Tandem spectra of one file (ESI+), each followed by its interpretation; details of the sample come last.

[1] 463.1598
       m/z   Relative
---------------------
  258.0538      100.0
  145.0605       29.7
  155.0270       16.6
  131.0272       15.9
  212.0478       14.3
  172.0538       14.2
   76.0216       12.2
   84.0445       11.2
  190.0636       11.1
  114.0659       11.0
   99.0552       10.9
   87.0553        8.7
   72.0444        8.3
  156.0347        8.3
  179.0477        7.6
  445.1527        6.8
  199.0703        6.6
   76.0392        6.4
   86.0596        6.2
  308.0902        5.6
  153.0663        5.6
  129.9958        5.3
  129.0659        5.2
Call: [2M+Na]+ of C11H12N2O3; best candidate, uncertain: Oxindolylalanine, NC(CC1C(=O)Nc2ccccc21)C(=O)O. This ion alone may not settle the call. Eluted at 69 s.
Peak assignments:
- 199.0703: C8H11N2O4+
- 145.0605: C5H9N2O3+
- 129.0659: C5H9N2O2+
- 114.0659: C4H8N3O+
- 99.0552: C4H7N2O+
- 87.0553: C3H7N2O+
- 86.0596: C4H8NO+
- 84.0445: C4H6NO+
- 76.0392: C2H6NO2+
- 72.0444: C3H6NO+

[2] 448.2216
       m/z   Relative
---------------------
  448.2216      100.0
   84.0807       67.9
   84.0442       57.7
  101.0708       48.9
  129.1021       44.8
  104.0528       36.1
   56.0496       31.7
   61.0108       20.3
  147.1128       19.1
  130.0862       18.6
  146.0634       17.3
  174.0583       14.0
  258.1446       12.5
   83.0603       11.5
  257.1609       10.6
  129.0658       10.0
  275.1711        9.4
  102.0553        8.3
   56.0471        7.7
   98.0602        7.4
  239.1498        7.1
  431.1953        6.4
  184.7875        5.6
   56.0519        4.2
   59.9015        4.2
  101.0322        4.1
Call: C18H34N5O6S+; most likely C18H33N5O6S as [M+H]+. No structure assigned. Eluted at 101 s.
Peak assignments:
- 448.2216: C18H34N5O6S+ (precursor)
- 431.1953: C18H31N4O6S+ (NH3 lost)
- 275.1711: C11H23N4O4+
- 258.1446: C11H20N3O4+
- 257.1609: C11H21N4O3+
- 239.1498: C11H19N4O2+
- 174.0583: C7H12NO2S+
- 147.1128: C6H15N2O2+
- 146.0634: C6H12NOS+
- 130.0862: C6H12NO2+
- 129.0658: C5H9N2O2+
- 104.0528: C4H10NS+
- 102.0553: C4H8NO2+
- 101.0708: C4H9N2O+
- 98.0602: C5H8NO+
- 84.0807: C5H10N+
- 84.0442: C4H6NO+
- 83.0603: C4H7N2+
- 61.0108: C2H5S+
- 56.0496: C3H6N+
Candidates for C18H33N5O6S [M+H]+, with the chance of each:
- CSCCC(NC(C)=O)C(=O)NC(CCC(N)=O)C(=O)NC(CCCCN)C(=O)O (in silico): 0.19
- none of these: 0.81

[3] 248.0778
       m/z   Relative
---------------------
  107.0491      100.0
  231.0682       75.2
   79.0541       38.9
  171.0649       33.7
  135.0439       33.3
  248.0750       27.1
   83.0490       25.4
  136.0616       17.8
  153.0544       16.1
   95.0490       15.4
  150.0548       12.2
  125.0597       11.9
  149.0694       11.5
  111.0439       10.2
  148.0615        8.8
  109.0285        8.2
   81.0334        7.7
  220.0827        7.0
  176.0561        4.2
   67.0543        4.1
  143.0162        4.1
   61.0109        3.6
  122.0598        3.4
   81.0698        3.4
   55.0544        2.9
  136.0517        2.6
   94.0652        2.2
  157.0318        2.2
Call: Tentative composition C10H10N5O3+. Eluted at 155 s.
Peak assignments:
- 248.0750: C10H10N5O3+ (precursor)
- 220.0827: C9H10N5O2+ (CO lost)
- 176.0561: C7H6N5O+ (C3H4O2 lost)
- 150.0548: C8H8NO2+ (C2H2N4O lost)
- 149.0694: C6H7N5+•
- 148.0615: C6H6N5+
- 136.0616: C5H6N5+
- 125.0597: C7H9O2+
- 111.0439: C6H7O2+
- 109.0285: C6H5O2+
- 107.0491: C7H7O+
- 95.0490: C6H7O+
- 83.0490: C5H7O+
- 81.0334: C5H5O+
- 79.0541: C6H7+
- 67.0543: C5H7+

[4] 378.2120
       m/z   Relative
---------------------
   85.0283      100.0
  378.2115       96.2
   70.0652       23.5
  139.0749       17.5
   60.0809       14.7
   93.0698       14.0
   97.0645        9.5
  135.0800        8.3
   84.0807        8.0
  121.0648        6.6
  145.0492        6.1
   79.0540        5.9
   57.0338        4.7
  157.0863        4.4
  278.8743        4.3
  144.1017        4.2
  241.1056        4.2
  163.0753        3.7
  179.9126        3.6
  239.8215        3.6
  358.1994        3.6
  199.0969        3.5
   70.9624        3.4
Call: Ranked ion formulas (unconfirmed): C17H32NO8+ (84% of fragment height). Assuming C17H32NO8+: assigned ions: 157.0863 C8H13O3+, 145.0492 C6H9O4+, 139.0749 C8H11O2+, 135.0800 C9H11O+, 121.0648 C8H9O+, 97.0645 C6H9O+, 93.0698 C7H9+, 85.0283 C4H5O2+, 79.0540 C6H7+, 57.0338 C3H5O+. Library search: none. Eluted at 177 s.

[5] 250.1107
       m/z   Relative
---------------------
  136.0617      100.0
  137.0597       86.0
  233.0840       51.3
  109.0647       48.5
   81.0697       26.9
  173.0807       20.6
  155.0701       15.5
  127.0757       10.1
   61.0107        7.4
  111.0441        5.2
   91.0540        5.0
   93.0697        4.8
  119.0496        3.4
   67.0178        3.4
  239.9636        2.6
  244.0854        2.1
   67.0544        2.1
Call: C10H20NO4S+; most likely C10H16O4S as [M+NH4]+. No structure assigned. Eluted at 181 s.
Peak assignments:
- 233.0840: C10H17O4S+ (NH3 lost)
- 173.0807: C8H13O4+ (C2H7NS lost)
- 155.0701: C8H11O3+ (C2H9NOS lost)
- 137.0597: C8H9O2+
- 127.0757: C7H11O2+
- 111.0441: C6H7O2+
- 109.0647: C7H9O+
- 93.0697: C7H9+
- 91.0540: C7H7+
- 81.0697: C6H9+
- 61.0107: C2H5S+

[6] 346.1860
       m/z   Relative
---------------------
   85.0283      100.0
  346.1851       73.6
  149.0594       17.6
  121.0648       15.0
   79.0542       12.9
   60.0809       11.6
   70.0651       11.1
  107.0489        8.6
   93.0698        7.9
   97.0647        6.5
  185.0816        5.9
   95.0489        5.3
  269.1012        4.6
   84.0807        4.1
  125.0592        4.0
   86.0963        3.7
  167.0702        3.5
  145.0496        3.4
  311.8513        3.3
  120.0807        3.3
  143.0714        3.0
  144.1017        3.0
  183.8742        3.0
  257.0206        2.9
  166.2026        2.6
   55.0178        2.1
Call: Tentatively the lipid CAR 9:2;O3 (C16H27NO7, [M+H]+). Eluted at 188 s.
Peak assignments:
- 346.1851: C16H28NO7+ (precursor)
- 269.1012: C13H17O6+ (C3H11NO lost)
- 185.0816: C9H13O4+
- 149.0594: C9H9O2+
- 121.0648: C8H9O+
- 107.0489: C7H7O+
- 97.0647: C6H9O+
- 95.0489: C6H7O+
- 93.0698: C7H9+
- 85.0283: C4H5O2+
- 84.0807: C5H10N+
- 79.0542: C6H7+
- 70.0651: C4H8N+
- 60.0809: C3H10N+

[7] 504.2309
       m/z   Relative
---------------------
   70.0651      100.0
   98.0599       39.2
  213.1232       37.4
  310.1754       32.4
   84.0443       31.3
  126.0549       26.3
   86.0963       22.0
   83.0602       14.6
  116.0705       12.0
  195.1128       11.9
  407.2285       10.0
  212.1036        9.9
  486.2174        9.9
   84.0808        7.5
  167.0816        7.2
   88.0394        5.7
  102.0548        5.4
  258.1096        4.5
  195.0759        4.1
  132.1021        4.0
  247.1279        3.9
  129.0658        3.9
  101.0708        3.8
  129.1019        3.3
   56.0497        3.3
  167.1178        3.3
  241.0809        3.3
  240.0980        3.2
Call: C20H34N5O10+; most likely C20H33N5O10 as [M+H]+. No structure assigned. Eluted at 195 s.
Peak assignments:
- 486.2174: C20H32N5O9+ (H2O lost)
- 310.1754: C15H24N3O4+
- 213.1232: C10H17N2O3+
- 212.1036: C9H14N3O3+
- 195.1128: C10H15N2O2+
- 195.0759: C9H11N2O3+
- 167.0816: C8H11N2O2+
- 126.0549: C6H8NO2+
- 116.0705: C5H10NO2+
- 102.0548: C4H8NO2+
- 98.0599: C5H8NO+
- 88.0394: C3H6NO2+
- 86.0963: C5H12N+
- 84.0808: C5H10N+
- 84.0443: C4H6NO+
- 83.0602: C4H7N2+
- 70.0651: C4H8N+

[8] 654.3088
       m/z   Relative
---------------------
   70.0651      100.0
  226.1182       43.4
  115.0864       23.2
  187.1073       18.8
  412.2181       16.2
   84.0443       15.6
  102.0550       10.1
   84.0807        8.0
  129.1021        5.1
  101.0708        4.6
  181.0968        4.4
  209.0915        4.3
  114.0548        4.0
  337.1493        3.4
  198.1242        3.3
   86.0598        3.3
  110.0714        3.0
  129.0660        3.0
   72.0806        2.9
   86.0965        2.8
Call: Small ions: 115.0864 C5H11N2O+, 102.0550 C4H8NO2+, 84.0807 C5H10N+, 84.0443 C4H6NO+, 70.0651 C4H8N+. No formula scored well. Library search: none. Eluted at 201 s.

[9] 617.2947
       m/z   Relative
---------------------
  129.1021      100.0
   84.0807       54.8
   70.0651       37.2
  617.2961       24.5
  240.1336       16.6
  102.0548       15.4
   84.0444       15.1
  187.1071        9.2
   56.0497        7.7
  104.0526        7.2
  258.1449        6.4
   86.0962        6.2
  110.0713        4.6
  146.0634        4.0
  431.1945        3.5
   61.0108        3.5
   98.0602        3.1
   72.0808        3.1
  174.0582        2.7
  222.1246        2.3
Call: Small ions: 102.0548 C4H8NO2+, 86.0962 C5H12N+, 84.0807 C5H10N+, 84.0444 C4H6NO+, 70.0651 C4H8N+, 56.0497 C3H6N+. No formula scored well. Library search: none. Eluted at 203 s.

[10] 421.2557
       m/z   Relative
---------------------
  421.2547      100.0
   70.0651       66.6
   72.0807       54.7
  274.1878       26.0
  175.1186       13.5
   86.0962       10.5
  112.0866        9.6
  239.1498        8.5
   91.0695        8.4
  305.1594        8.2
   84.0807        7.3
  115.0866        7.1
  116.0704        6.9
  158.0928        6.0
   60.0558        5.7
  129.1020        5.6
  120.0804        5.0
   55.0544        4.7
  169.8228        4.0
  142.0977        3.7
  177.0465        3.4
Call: C20H33N6O4+; most likely C20H32N6O4 as [M+H]+. No structure assigned. Eluted at 207 s.
Peak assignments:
- 421.2547: C20H33N6O4+ (precursor)
- 305.1594: C15H21N4O3+
- 274.1878: C11H24N5O3+
- 239.1498: C11H19N4O2+
- 175.1186: C6H15N4O2+
- 158.0928: C6H12N3O2+
- 142.0977: C6H12N3O+
- 116.0704: C5H10NO2+
- 115.0866: C5H11N2O+
- 112.0866: C5H10N3+
- 86.0962: C5H12N+
- 84.0807: C5H10N+
- 72.0807: C4H10N+
- 70.0651: C4H8N+
- 55.0544: C4H7+
Candidates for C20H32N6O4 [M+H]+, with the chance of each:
- Val-Arg-Phe, CC(C)C(N)C(=O)NC(CCCN=C(N)N)C(=O)NC(Cc1ccccc1)C(=O)O: 0.48
- none of these: 0.52

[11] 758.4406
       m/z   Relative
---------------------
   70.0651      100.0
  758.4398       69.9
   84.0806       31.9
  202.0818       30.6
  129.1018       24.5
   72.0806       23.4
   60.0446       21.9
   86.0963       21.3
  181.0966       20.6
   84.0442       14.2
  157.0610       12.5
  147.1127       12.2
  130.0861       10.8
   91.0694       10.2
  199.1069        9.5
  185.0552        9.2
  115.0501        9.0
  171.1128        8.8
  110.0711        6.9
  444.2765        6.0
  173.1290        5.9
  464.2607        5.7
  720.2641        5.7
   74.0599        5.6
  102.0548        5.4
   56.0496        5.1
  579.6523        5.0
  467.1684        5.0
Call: Small ions: 171.1128 C8H15N2O2+, 157.0610 C6H9N2O3+, 147.1127 C6H15N2O2+, 130.0861 C6H12NO2+, 115.0501 C4H7N2O2+, 110.0711 C5H8N3+, 102.0548 C4H8NO2+, 86.0963 C5H12N+, 84.0806 C5H10N+, 84.0442 C4H6NO+, 74.0599 C3H8NO+, 72.0806 C4H10N+, 70.0651 C4H8N+, 60.0446 C2H6NO+, 56.0496 C3H6N+. No formula scored well. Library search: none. Eluted at 210 s.

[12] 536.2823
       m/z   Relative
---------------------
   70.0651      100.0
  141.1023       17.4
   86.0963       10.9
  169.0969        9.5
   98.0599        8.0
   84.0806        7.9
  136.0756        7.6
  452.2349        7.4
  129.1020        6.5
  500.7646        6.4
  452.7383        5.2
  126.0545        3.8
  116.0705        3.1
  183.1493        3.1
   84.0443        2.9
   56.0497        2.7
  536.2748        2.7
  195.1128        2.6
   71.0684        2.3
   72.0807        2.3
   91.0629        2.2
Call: Tentative composition C24H38N7O7+. This ion alone may not settle the call. Eluted at 211 s.
Peak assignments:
- 169.0969: C8H13N2O2+
- 141.1023: C7H13N2O+
- 98.0599: C5H8NO+
- 86.0963: C5H12N+
- 84.0806: C5H10N+
- 70.0651: C4H8N+

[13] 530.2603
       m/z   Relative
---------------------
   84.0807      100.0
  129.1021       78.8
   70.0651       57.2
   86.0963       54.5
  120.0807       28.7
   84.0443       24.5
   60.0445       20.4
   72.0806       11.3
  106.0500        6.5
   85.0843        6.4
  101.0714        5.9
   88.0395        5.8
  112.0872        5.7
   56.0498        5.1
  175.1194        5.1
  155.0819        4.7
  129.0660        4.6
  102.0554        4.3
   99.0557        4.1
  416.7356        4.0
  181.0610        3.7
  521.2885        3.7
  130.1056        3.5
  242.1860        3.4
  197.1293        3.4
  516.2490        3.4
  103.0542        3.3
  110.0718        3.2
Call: Small ions: 106.0500 C3H8NO3+, 101.0714 C4H9N2O+, 88.0395 C3H6NO2+, 86.0963 C5H12N+, 84.0807 C5H10N+, 84.0443 C4H6NO+, 72.0806 C4H10N+, 70.0651 C4H8N+, 60.0445 C2H6NO+, 56.0498 C3H6N+. No formula scored well. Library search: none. Eluted at 219 s.

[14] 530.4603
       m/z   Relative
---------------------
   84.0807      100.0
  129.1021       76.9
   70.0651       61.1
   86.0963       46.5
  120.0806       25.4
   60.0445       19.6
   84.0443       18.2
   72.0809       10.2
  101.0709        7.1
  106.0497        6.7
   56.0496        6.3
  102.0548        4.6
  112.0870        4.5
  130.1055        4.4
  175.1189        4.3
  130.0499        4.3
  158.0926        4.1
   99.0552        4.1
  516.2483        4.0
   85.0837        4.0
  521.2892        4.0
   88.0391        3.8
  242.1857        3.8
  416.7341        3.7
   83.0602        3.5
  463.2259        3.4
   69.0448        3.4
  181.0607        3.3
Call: Small ions: 106.0497 C3H8NO3+, 101.0709 C4H9N2O+, 86.0963 C5H12N+, 84.0807 C5H10N+, 84.0443 C4H6NO+, 72.0809 C4H10N+, 70.0651 C4H8N+, 60.0445 C2H6NO+, 56.0496 C3H6N+. No formula scored well. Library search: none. Eluted at 219 s.

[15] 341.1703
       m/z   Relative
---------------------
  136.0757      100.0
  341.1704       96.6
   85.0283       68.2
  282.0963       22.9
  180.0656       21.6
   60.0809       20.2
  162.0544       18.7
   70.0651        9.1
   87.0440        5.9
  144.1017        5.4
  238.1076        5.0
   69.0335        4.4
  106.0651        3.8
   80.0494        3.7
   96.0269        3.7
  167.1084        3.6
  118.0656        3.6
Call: Tentative composition C16H25N2O6+. Eluted at 222 s.
Peak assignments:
- 341.1704: C16H25N2O6+ (precursor)
- 282.0963: C13H16NO6+ (C3H9N lost)
- 238.1076: C12H16NO4+
- 180.0656: C9H10NO3+
- 162.0544: C9H8NO2+
- 144.1017: C7H14NO2+
- 87.0440: C4H7O2+
- 85.0283: C4H5O2+
- 70.0651: C4H8N+
- 69.0335: C4H5O+
- 60.0809: C3H10N+

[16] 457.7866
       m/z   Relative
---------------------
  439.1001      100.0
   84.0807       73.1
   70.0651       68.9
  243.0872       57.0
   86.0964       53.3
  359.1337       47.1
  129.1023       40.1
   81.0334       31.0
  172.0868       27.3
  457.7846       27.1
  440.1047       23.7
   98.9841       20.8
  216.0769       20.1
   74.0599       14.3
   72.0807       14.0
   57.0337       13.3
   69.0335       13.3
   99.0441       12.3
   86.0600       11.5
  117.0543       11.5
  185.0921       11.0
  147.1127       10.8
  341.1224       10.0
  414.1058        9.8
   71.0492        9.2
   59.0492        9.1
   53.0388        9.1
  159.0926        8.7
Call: Small ions: 172.0868 C10H10N3+, 147.1127 C6H15N2O2+, 117.0543 C5H9O3+, 99.0441 C5H7O2+, 86.0964 C5H12N+, 86.0600 C4H8NO+, 84.0807 C5H10N+, 81.0334 C5H5O+, 74.0599 C3H8NO+, 72.0807 C4H10N+, 71.0492 C4H7O+, 70.0651 C4H8N+, 69.0335 C4H5O+, 59.0492 C3H7O+, 57.0337 C3H5O+, 53.0388 C4H5+. No formula scored well. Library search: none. Eluted at 222 s.

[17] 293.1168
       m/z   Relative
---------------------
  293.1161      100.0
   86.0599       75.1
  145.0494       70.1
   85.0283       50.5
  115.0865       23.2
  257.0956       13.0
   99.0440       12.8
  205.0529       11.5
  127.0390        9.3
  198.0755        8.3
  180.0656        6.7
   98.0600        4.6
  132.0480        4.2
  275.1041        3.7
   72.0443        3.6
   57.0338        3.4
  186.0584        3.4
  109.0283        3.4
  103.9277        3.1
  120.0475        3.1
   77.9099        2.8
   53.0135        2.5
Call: Precursor loses 2 H2O to 257.0956. Ranked ion formulas (unconfirmed): C11H21N2O5S+ (92% of fragment height). If right, neutral C11H20N2O5S, [M+H]+. Assuming C11H21N2O5S+: fragments: 257.0956 C11H17N2O3S+, 205.0529 C8H13O4S+, 198.0755 C9H12NO4+, 186.0584 C8H12NO2S+, 180.0656 C9H10NO3+, 145.0494 C6H9O4+, 132.0480 C5H10NOS+, 127.0390 C6H7O3+, 120.0475 C4H10NOS+, 115.0865 C5H11N2O+, 109.0283 C6H5O2+, 99.0440 C5H7O2+, 98.0600 C5H8NO+, 86.0599 C4H8NO+, 85.0283 C4H5O2+, 72.0443 C3H6NO+, 57.0338 C3H5O+. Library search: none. Eluted at 222 s.

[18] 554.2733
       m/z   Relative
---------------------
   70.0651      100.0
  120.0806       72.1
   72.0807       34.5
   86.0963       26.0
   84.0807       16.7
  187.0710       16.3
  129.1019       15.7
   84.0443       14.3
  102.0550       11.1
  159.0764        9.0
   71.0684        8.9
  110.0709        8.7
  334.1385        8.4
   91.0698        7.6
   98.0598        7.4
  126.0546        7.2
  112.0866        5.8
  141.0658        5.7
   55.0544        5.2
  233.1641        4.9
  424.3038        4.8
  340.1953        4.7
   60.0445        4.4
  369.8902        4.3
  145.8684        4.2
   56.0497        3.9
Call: Small ions: 159.0764 C6H11N2O3+, 141.0658 C6H9N2O2+, 112.0866 C5H10N3+, 110.0709 C5H8N3+, 102.0550 C4H8NO2+, 98.0598 C5H8NO+, 86.0963 C5H12N+, 84.0807 C5H10N+, 84.0443 C4H6NO+, 72.0807 C4H10N+, 70.0651 C4H8N+, 55.0544 C4H7+. No formula scored well. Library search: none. Eluted at 226 s.

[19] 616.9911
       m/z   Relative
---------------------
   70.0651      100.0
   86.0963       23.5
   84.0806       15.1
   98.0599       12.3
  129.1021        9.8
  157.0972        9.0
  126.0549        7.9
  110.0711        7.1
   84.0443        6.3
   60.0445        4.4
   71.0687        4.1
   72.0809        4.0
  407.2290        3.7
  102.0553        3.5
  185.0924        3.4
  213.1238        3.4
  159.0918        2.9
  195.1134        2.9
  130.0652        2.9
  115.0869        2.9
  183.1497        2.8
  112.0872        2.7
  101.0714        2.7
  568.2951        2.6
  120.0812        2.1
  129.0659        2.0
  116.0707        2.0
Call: Small ions: 157.0972 C7H13N2O2+, 126.0549 C6H8NO2+, 110.0711 C5H8N3+, 98.0599 C5H8NO+, 86.0963 C5H12N+, 84.0806 C5H10N+, 84.0443 C4H6NO+, 70.0651 C4H8N+. No formula scored well. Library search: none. Eluted at 228 s.

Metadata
Sample origin: Mus musculus
Acquired on: Q Exactive
Sample metadata: material: liver; extract: 70% methanol
Dataset: BAAT knockout mouse metabolome
Keywords: Mouse, bile acid, BAAT
